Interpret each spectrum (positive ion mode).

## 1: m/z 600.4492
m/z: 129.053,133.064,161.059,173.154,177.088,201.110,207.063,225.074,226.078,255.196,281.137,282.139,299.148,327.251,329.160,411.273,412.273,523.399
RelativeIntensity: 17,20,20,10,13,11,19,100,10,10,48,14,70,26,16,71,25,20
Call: Best ion formula, uncertain: C34H63O8+. The selected precursor is its M+1 isotope peak. It comes off at 9.0 min.

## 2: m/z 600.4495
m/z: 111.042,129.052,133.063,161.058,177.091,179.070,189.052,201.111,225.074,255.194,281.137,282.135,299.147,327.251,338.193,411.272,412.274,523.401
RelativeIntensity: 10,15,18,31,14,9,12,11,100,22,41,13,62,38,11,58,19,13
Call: C34H63O8+; most likely C34H62O8 as [M+H]+. No structure assigned. The selected precursor is its M+1 isotope peak. It comes off at 9.0 min.

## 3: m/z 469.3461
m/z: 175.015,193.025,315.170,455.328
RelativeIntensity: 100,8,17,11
ion: C6H8O4P+,-,C16H28O4P+ (loss of C11H22),C26H48O4P+ (loss of CH2)
Call: C27H50O4P+; most likely C27H49O4P as [M+H]+. No structure assigned. It comes off at 9.0 min.
Possible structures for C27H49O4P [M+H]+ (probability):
- CC(C)CCCCCCCCOP(=O)(OCCCCCCCC(C)C)Oc1ccccc1 (in silico): 0.13
- CCCCCCCCCCCOP(=O)(OCCCCCCCCCC)Oc1ccccc1 (in silico): 0.06
- other: 0.81

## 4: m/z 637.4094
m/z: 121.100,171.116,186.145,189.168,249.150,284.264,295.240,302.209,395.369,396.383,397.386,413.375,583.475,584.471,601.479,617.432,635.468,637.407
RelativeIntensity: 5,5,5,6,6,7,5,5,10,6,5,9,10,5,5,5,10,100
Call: Best ion formula, uncertain: C34H62KO8+. Another ion of the same compound would help confirm this. It comes off at 9.0 min.

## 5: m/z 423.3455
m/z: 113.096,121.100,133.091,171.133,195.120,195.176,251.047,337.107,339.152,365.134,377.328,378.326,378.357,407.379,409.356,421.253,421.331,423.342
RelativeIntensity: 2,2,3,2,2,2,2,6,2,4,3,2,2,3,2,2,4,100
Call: Ion formula C24H48NaO4+; adduct and structure open. Another ion of the same compound would help confirm this. It comes off at 9.1 min.

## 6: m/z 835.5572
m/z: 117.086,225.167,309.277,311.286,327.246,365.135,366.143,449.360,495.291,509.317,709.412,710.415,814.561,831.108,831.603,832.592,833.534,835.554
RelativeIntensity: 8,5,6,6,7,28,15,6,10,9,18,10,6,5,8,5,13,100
ion: -,-,-,-,C17H36NaO4+,-,-,-,-,-,C36H62NaO12+ (loss of C9H18),-,-,-,-,-,-,C45H80NaO12+ (precursor)
Call: Best ion formula, uncertain: C45H80NaO12+. Another ion of the same compound would help confirm this. It comes off at 9.2 min.

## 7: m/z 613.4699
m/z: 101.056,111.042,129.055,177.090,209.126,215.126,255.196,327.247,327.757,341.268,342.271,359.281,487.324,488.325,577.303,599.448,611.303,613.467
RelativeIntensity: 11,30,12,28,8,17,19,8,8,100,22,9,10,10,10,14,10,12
ion: -,C6H7O2+,C6H9O3+,C11H13O2+,-,C11H19O4+,C15H27O3+,-,-,C20H37O4+,-,C20H39O5+,C26H47O8+ (loss of C9H18),-,-,C34H63O8+ (loss of CH2),-,C35H65O8+ (precursor)
Call: Best ion formula, uncertain: C35H65O8+. Another ion of the same compound would help confirm this. It comes off at 9.2 min.

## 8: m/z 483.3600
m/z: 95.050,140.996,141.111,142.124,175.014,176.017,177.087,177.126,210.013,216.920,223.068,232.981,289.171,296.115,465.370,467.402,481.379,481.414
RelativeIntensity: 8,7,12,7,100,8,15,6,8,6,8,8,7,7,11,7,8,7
ion: C6H7O+,-,-,-,C6H8O4P+,-,-,C12H17O+,-,-,-,-,-,-,-,-,-,-
Call: Best ion formula, uncertain: C28H52O4P+. It comes off at 9.3 min.

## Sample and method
Sample origin: Homo sapiens
Mass spectrometer: maXis
Material: skin swab
Title: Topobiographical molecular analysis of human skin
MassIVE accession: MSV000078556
